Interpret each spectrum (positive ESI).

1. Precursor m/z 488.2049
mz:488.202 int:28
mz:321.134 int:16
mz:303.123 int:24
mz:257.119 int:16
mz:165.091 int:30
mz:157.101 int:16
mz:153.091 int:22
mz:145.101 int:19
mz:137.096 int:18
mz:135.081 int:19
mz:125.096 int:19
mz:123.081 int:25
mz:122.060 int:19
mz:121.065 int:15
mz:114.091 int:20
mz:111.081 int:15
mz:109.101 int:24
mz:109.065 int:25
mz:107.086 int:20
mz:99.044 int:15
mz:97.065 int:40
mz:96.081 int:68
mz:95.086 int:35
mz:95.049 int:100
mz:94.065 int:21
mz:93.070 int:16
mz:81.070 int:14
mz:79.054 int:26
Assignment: Ranked ion formulas (unconfirmed): C22H35NO9P+, score 0.75; C27H31NNaO6+, score 0.19. If right, neutral C22H34NO9P, [M+H]+. If C22H35NO9P+: assigned ions: 321.134 C17H21O6+, 303.123 C17H19O5+, 165.091 C10H13O2+, 157.101 C12H13+, 153.091 C9H13O2+, 137.096 C9H13O+, 135.081 C9H11O+, 125.096 C8H13O+, 123.081 C8H11O+, 122.060 C7H8NO+, 121.065 C8H9O+, 114.091 C6H12NO+, 111.081 C7H11O+, 109.101 C8H13+, 109.065 C7H9O+, 107.086 C8H11+, 99.044 C5H7O2+, 97.065 C6H9O+, 96.081 C6H10N+, 95.086 C7H11+, 95.049 C6H7O+, 94.065 C6H8N+, 93.070 C7H9+, 81.070 C6H9+, 79.054 C6H7+. RT = 471 s

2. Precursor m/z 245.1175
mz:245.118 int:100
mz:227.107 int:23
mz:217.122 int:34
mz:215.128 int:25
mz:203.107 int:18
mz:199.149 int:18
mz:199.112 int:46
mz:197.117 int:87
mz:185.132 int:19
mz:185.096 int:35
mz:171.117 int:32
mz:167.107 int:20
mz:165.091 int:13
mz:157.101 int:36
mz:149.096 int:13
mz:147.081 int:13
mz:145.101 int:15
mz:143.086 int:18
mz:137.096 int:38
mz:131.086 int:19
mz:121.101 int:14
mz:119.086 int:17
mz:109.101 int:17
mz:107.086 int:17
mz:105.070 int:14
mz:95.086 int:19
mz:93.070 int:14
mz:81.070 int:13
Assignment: The ion is C15H17O3+. RT = 320 s.
Annotated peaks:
  m/z 81.070 C6H9+ (loss of C9H8O3)
  m/z 93.070 C7H9+ (loss of C8H8O3)
  m/z 95.086 C7H11+ (loss of C8H6O3)
  m/z 105.070 C8H9+ (loss of C7H8O3)
  m/z 107.086 C8H11+ (loss of C7H6O3)
  m/z 109.101 C8H13+ (loss of C7H4O3)
  m/z 119.086 C9H11+ (loss of C6H6O3)
  m/z 131.086 C10H11+ (loss of C5H6O3)
  m/z 137.096 C9H13O+ (loss of C6H4O2)
  m/z 143.086 C11H11+ (loss of C4H6O3)
  m/z 147.081 C10H11O+ (loss of C5H6O2)
  m/z 149.096 C10H13O+ (loss of C5H4O2)
  m/z 157.101 C12H13+ (loss of C3H4O3)
  m/z 165.091 C10H13O2+ (loss of C5H4O)
  m/z 171.117 C13H15+ (loss of C2H2O3)
  m/z 185.096 C13H13O+ (loss of C2H4O2)
  m/z 199.112 C14H15O+ (loss of CH2O2)
  m/z 203.107 C13H15O2+ (loss of C2H2O)
  m/z 217.122 C14H17O2+ (loss of CO)
  m/z 227.107 C15H15O2+ (loss of H2O)
  m/z 245.118 precursor

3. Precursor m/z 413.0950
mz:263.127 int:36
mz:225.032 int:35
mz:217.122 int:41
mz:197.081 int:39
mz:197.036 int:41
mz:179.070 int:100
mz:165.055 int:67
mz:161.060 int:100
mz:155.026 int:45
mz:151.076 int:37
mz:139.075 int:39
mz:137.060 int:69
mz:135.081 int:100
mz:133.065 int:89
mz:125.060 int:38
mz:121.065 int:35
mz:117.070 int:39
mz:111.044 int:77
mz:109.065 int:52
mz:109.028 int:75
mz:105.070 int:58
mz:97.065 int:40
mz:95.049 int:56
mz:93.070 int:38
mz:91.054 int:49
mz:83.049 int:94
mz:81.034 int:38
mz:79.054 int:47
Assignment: Low-mass fragments fit 151.076 C9H11O2+, 137.060 C8H9O2+, 135.081 C9H11O+, 125.060 C7H9O2+, 121.065 C8H9O+, 117.070 C9H9+, 111.044 C6H7O2+, 109.065 C7H9O+, 109.028 C6H5O2+, 105.070 C8H9+, 97.065 C6H9O+, 95.049 C6H7O+, 93.070 C7H9+, 91.054 C7H7+, 83.049 C5H7O+, 81.034 C5H5O+, 79.054 C6H7+. RT = 227 s

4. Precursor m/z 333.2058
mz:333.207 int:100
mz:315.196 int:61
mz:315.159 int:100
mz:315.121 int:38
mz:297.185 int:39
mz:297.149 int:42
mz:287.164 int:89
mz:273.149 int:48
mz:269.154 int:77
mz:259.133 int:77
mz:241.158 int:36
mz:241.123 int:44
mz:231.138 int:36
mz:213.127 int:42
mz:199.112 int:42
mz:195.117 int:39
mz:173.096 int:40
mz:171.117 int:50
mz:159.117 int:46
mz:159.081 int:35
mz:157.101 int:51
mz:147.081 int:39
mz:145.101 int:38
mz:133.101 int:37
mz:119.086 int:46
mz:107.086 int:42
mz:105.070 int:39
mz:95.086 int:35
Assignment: Likely formula C20H28O4 ([M+H]+, ion C20H29O4+). RT = 409 s.
Annotated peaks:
  m/z 95.086 C7H11+
  m/z 105.070 C8H9+
  m/z 107.086 C8H11+
  m/z 119.086 C9H11+
  m/z 147.081 C10H11O+ (loss of C10H18O3)
  m/z 157.101 C12H13+ (loss of C8H16O4)
  m/z 159.081 C11H11O+ (loss of C9H18O3)
  m/z 159.117 C12H15+ (loss of C8H14O4)
  m/z 171.117 C13H15+ (loss of C7H14O4)
  m/z 173.096 C12H13O+ (loss of C8H16O3)
  m/z 199.112 C14H15O+ (loss of C6H14O3)
  m/z 213.127 C15H17O+ (loss of C5H12O3)
  m/z 231.138 C15H19O2+ (loss of C5H10O2)
  m/z 241.158 C17H21O+ (loss of C3H8O3)
  m/z 259.133 C16H19O3+ (loss of C4H10O)
  m/z 269.154 C18H21O2+ (loss of C2H8O2)
  m/z 273.149 C17H21O3+ (loss of C3H8O)
  m/z 287.164 C18H23O3+ (loss of C2H6O)
  m/z 297.185 C20H25O2+ (loss of 2 H2O)
  m/z 315.196 C20H27O3+ (loss of H2O)
  m/z 333.207 precursor

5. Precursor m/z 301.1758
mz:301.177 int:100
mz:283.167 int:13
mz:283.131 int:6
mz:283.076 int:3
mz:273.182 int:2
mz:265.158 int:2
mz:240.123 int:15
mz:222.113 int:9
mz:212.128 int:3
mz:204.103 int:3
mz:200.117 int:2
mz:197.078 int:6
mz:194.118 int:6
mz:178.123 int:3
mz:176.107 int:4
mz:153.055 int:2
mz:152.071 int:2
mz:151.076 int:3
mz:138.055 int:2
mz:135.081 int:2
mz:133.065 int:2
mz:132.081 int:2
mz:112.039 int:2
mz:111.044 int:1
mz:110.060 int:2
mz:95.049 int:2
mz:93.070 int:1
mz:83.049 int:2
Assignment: The ion is C14H25N2O5+. A better scan would help confirm this. RT = 116 s.
Annotated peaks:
  m/z 83.049 C5H7O+
  m/z 93.070 C7H9+
  m/z 95.049 C6H7O+
  m/z 110.060 C6H8NO+ (loss of C8H17NO4)
  m/z 111.044 C6H7O2+ (loss of C8H18N2O3)
  m/z 112.039 C5H6NO2+ (loss of C9H19NO3)
  m/z 132.081 C9H10N+ (loss of C5H15NO5)
  m/z 133.065 C9H9O+ (loss of C5H16N2O4)
  m/z 135.081 C9H11O+ (loss of C5H14N2O4)
  m/z 138.055 C7H8NO2+ (loss of C7H17NO3)
  m/z 151.076 C9H11O2+ (loss of C5H14N2O3)
  m/z 152.071 C8H10NO2+ (loss of C6H15NO3)
  m/z 153.055 C8H9O3+ (loss of C6H16N2O2)
  m/z 176.107 C11H14NO+ (loss of C3H11NO4)
  m/z 178.123 C11H16NO+ (loss of C3H9NO4)
  m/z 194.118 C11H16NO2+ (loss of C3H9NO3)
  m/z 212.128 C11H18NO3+ (loss of C3H7NO2)
  m/z 222.113 C12H16NO3+ (loss of C2H9NO2)
  m/z 240.123 C12H18NO4+ (loss of C2H7NO)
  m/z 273.182 C13H25N2O4+ (loss of CO)
  m/z 301.177 precursor

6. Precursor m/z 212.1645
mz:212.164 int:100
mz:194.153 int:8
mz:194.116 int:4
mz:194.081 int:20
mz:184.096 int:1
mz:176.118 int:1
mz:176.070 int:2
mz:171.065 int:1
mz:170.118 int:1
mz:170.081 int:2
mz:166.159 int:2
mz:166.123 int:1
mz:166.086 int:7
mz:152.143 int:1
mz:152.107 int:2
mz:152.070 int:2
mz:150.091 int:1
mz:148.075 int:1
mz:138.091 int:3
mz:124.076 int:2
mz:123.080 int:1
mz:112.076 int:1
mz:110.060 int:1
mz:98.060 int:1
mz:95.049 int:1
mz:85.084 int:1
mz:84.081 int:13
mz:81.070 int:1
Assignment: The ion is C12H22NO2+. RT = 178 s

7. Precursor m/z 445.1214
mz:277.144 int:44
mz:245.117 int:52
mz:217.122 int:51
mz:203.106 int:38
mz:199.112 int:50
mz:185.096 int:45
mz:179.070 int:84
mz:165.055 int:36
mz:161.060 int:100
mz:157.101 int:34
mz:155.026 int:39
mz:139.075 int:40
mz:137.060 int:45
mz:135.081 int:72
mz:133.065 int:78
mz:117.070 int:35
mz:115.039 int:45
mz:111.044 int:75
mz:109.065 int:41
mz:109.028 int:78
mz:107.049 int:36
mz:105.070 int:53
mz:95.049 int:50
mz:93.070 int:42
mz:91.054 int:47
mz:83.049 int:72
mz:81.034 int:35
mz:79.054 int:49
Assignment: Low-mass fragments fit 157.101 C12H13+, 139.075 C8H11O2+, 137.060 C8H9O2+, 135.081 C9H11O+, 117.070 C9H9+, 115.039 C5H7O3+, 111.044 C6H7O2+, 109.065 C7H9O+, 109.028 C6H5O2+, 107.049 C7H7O+, 105.070 C8H9+, 95.049 C6H7O+, 93.070 C7H9+, 91.054 C7H7+, 83.049 C5H7O+, 81.034 C5H5O+, 79.054 C6H7+. RT = 237 s

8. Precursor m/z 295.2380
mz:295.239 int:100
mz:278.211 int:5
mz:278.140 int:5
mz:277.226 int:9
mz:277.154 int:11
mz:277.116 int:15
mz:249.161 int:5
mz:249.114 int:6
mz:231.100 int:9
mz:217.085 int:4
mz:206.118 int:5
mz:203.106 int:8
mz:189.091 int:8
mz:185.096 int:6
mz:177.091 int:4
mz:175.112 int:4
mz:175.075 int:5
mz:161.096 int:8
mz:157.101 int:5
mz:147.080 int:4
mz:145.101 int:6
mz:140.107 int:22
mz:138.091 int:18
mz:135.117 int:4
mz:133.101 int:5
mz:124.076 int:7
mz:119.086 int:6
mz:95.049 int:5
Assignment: Tentative composition C17H31N2O2+. RT = 225 s

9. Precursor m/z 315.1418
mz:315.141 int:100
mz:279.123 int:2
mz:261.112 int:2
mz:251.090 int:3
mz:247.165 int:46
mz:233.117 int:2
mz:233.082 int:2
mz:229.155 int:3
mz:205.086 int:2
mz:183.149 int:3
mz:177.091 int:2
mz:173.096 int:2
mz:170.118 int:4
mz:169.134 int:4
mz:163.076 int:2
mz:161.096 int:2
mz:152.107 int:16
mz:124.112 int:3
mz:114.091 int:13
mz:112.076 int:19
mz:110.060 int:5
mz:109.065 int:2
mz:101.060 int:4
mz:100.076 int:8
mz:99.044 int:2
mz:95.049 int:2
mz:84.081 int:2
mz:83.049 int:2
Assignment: Low-mass fragments fit 170.118 C9H16NO2+, 169.134 C9H17N2O+, 152.107 C9H14NO+, 124.112 C8H14N+, 114.091 C6H12NO+, 112.076 C6H10NO+, 110.060 C6H8NO+, 101.060 C5H9O2+, 100.076 C5H10NO+. RT = 226 s

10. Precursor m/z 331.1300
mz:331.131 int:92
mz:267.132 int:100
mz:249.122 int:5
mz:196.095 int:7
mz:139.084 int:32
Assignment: Likely formula C12H24N2O5S ([M+Na]+, ion C12H24N2NaO5S+). RT = 92 s.
Ranked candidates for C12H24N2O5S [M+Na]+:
  C[S+]([O-])CCNC(=O)CCNC(=O)C(O)C(C)(C)CO (in silico): 14%
  not listed: 86%
Annotated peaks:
  m/z 139.084 C5H12N2NaO+ (loss of C7H12O4S)
  m/z 196.095 C8H15NNaO3+ (loss of C4H9NO2S)
  m/z 267.132 C11H20N2NaO4+ (loss of CH4OS)
  m/z 331.131 precursor

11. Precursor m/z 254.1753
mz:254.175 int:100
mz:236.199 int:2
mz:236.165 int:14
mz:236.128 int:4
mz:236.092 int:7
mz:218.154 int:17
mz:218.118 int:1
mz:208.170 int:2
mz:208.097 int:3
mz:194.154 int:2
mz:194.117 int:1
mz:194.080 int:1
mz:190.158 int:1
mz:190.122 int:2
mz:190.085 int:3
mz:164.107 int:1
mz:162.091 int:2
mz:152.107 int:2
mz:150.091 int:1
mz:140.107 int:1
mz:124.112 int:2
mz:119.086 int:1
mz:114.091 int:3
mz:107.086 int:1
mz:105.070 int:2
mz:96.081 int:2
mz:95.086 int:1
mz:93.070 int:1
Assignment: Likely formula C14H23NO3 ([M+H]+, ion C14H24NO3+). RT = 220 s.
Annotated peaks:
  m/z 93.070 C7H9+ (loss of C7H15NO3)
  m/z 95.086 C7H11+ (loss of C7H13NO3)
  m/z 96.081 C6H10N+ (loss of C8H14O3)
  m/z 105.070 C8H9+ (loss of C6H15NO3)
  m/z 107.086 C8H11+ (loss of C6H13NO3)
  m/z 114.091 C6H12NO+ (loss of C8H12O2)
  m/z 119.086 C9H11+ (loss of C5H13NO3)
  m/z 124.112 C8H14N+ (loss of C6H10O3)
  m/z 140.107 C8H14NO+ (loss of C6H10O2)
  m/z 150.091 C9H12NO+ (loss of C5H12O2)
  m/z 152.107 C9H14NO+ (loss of C5H10O2)
  m/z 164.107 C10H14NO+ (loss of C4H10O2)
  m/z 190.122 C12H16NO+ (loss of C2H8O2)
  m/z 190.158 C13H20N+ (loss of CH2O2 + H2O)
  m/z 194.117 C11H16NO2+ (loss of C3H8O)
  m/z 194.154 C12H20NO+ (loss of C2H4O2)
  m/z 208.170 C13H22NO+ (loss of CH2O2)
  m/z 218.154 C14H20NO+ (loss of 2 H2O)
  m/z 236.165 C14H22NO2+ (loss of H2O)
  m/z 254.175 precursor

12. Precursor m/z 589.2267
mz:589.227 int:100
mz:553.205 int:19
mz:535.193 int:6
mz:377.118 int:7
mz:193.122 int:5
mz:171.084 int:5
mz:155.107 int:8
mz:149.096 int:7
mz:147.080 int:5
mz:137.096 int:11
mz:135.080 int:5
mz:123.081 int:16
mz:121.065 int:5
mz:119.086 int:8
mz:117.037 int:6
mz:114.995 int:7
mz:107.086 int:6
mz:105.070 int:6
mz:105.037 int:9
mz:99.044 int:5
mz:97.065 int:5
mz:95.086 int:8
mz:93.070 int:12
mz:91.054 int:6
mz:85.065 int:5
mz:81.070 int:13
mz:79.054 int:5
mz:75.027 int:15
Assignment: Mass differences fit 2 H2O to 553.205. Low-mass fragments fit 155.107 C9H15O2+, 149.096 C10H13O+, 147.080 C10H11O+, 137.096 C9H13O+, 135.080 C9H11O+, 123.081 C8H11O+, 121.065 C8H9O+, 119.086 C9H11+, 107.086 C8H11+, 105.070 C8H9+, 99.044 C5H7O2+, 97.065 C6H9O+, 95.086 C7H11+, 93.070 C7H9+, 91.054 C7H7+, 85.065 C5H9O+, 81.070 C6H9+, 79.054 C6H7+. Ranked ion formulas (unconfirmed): C34H37O7S+, score 0.21. RT = 248 s

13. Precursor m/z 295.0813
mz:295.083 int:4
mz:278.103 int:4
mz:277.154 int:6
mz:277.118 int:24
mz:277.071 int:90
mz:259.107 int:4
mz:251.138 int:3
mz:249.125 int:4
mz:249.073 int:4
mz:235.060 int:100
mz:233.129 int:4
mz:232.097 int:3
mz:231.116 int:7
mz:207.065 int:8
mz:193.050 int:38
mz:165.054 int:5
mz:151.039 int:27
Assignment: Likely formula C14H14O7 ([M+H]+, ion C14H15O7+). RT = 143 s.
Annotated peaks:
  m/z 151.039 C8H7O3+ (loss of C6H8O4)
  m/z 165.054 C9H9O3+ (loss of C5H6O4)
  m/z 193.050 C10H9O4+ (loss of C4H6O3)
  m/z 207.065 C11H11O4+ (loss of C3H4O3)
  m/z 235.060 C12H11O5+ (loss of C2H4O2)
  m/z 277.071 C14H13O6+ (loss of H2O)
  m/z 295.083 precursor

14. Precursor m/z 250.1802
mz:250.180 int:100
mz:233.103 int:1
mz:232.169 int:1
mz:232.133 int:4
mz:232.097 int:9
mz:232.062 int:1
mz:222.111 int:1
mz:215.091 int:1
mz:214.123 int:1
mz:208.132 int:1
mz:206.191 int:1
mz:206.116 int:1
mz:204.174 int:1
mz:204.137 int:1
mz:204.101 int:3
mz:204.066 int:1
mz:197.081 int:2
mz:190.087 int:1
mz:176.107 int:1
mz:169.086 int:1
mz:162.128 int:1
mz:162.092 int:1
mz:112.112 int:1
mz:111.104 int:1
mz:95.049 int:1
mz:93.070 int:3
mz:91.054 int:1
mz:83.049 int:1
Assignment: Tentative composition C15H24NO2+. RT = 199 s

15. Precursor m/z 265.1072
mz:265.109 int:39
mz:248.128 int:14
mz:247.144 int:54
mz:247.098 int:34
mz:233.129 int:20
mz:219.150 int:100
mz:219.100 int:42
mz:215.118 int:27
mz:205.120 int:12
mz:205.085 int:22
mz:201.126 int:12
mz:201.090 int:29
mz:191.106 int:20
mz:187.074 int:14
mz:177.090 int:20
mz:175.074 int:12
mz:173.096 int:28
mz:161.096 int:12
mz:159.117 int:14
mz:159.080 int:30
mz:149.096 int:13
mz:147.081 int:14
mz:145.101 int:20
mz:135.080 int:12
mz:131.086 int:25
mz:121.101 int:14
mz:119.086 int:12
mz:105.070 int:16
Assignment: Mass differences fit CH2O2 + H2O to 201.090, C2H2O3 to 191.106. Low-mass fragments fit 159.117 C12H15+, 149.096 C10H13O+, 135.080 C9H11O+, 131.086 C10H11+, 119.086 C9H11+, 105.070 C8H9+. RT = 231 s

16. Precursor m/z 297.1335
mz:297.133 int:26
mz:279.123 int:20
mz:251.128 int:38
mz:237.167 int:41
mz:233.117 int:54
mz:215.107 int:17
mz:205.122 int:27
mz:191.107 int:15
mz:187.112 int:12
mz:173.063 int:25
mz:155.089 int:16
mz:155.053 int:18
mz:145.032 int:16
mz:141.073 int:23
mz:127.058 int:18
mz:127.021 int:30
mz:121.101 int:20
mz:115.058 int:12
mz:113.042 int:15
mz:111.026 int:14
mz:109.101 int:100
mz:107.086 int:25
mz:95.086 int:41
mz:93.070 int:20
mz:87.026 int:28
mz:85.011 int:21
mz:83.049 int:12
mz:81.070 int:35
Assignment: Likely formula C15H20O6 ([M+H]+, ion C15H21O6+). RT = 323 s.
Annotated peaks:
  m/z 81.070 C6H9+
  m/z 83.049 C5H7O+
  m/z 93.070 C7H9+
  m/z 95.086 C7H11+
  m/z 107.086 C8H11+ (loss of C7H10O6)
  m/z 109.101 C8H13+ (loss of C7H8O6)
  m/z 187.112 C13H15O+ (loss of C2H6O5)
  m/z 191.107 C12H15O2+ (loss of C3H6O4)
  m/z 205.122 C13H17O2+ (loss of C2H4O4)
  m/z 215.107 C14H15O2+ (loss of CH6O4)
  m/z 233.117 C14H17O3+ (loss of CH2O2 + H2O)
  m/z 251.128 C14H19O4+ (loss of CH2O2)
  m/z 279.123 C15H19O5+ (loss of H2O)
  m/z 297.133 precursor

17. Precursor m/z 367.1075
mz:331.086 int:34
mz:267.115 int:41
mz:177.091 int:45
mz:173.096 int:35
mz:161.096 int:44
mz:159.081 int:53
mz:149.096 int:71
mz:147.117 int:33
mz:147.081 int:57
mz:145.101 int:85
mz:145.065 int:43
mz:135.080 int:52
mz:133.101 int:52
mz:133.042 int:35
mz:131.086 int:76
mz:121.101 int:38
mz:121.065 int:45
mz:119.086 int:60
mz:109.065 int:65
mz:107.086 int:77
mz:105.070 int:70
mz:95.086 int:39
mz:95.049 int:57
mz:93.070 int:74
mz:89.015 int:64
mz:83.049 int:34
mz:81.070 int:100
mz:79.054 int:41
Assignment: Mass differences fit 2 H2O to 331.086. Low-mass fragments fit 149.096 C10H13O+, 147.117 C11H15+, 135.080 C9H11O+, 131.086 C10H11+, 121.065 C8H9O+, 119.086 C9H11+, 109.065 C7H9O+, 107.086 C8H11+, 105.070 C8H9+, 95.086 C7H11+, 95.049 C6H7O+, 93.070 C7H9+, 83.049 C5H7O+, 81.070 C6H9+, 79.054 C6H7+. Ranked ion formulas (unconfirmed): C14H25O7P2+, score 0.11. RT = 517 s

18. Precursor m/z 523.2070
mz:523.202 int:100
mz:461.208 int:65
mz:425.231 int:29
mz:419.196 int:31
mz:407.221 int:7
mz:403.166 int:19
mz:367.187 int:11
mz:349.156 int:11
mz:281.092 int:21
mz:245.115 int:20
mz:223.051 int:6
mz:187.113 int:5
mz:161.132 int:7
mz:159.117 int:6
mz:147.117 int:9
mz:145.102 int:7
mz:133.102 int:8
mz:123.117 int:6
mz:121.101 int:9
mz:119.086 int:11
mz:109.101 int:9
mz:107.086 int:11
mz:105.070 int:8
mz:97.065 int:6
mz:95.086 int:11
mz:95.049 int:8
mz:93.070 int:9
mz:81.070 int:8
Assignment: Mass differences fit H3PO4 to 425.231. Low-mass fragments fit 161.132 C12H17+, 159.117 C12H15+, 147.117 C11H15+, 123.117 C9H15+, 119.086 C9H11+, 109.101 C8H13+, 107.086 C8H11+, 105.070 C8H9+, 97.065 C6H9O+, 95.086 C7H11+, 95.049 C6H7O+, 93.070 C7H9+, 81.070 C6H9+. Ranked ion formulas (unconfirmed): C25H37ClNaO8+, score 0.14. RT = 524 s

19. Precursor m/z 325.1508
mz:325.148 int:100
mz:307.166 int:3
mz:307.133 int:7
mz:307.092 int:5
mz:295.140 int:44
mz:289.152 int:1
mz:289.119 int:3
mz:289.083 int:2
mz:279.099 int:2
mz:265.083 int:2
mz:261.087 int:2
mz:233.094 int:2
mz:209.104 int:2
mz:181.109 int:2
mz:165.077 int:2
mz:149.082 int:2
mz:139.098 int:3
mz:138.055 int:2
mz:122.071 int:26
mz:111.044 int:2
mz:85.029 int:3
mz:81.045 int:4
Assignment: Mass differences fit CH2O to 295.140, C8H13NO5 to 122.071. Low-mass fragments fit 139.098 C6H11N4+, 122.071 C6H8N3+, 85.029 C4H5O2+, 81.045 C4H5N2+. Ranked ion formulas (unconfirmed): C14H21N4O5+, score 0.32. RT = 64 s

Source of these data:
Source given for the study: environmental samples
Mass spectrometer: Q Exactive
Study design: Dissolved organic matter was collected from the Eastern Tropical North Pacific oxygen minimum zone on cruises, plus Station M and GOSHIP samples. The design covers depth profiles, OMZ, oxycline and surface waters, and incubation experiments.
Sample metadata: material: dissolved organic matter from seawater (PPL extract); extract: solid phase extraction (PPL), methanol; method: C18 reverse phase, Q Exactive, positive ESI
Project: Lab ETNP 2017 and 2018
Accession: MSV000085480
